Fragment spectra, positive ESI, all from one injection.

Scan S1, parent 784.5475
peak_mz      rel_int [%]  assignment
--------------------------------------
184.0735     100          C5H15NO4P+
185.0781     10
371.1294     6
382.3726     6
477.3297     5
487.2741     6
595.4904     5            C36H67O6+ loss of C7H12NO3P
611.4761     6
781.4828     6
781.5363     7
ID: C43H79NO9P+; most likely C43H78NO9P as [M+H]+. No structure assigned. Class: Glycerophospholipids. Confidence 0.78. tR 510 s.

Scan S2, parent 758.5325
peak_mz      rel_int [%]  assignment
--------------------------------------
184.0731     32           C5H15NO4P+
263.2370     7            C18H31O+
306.2762     5
587.4632     5
597.4869     5
599.5038     100          C39H67O4+ loss of C2H10NO5P
600.5029     39
601.5081     10
614.4855     5
ID: Best ion formula, uncertain: C41H77NO9P+. Confidence 0.80. tR 532 s.

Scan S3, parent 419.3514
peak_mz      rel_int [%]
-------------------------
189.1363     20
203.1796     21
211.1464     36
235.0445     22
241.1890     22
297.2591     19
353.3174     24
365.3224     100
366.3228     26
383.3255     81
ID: C27H47O3+; most likely C27H46O3 as [M+H]+. No structure assigned. Some main peaks are unassigned, so the spectrum may be mixed. tR 550 s.

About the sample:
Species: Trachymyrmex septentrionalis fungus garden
Instrument: maXis
Material: fungus garden
Method: C18 reversed phase, ESI, maXis Q-TOF
Extract: dichloromethane/methanol
Dataset: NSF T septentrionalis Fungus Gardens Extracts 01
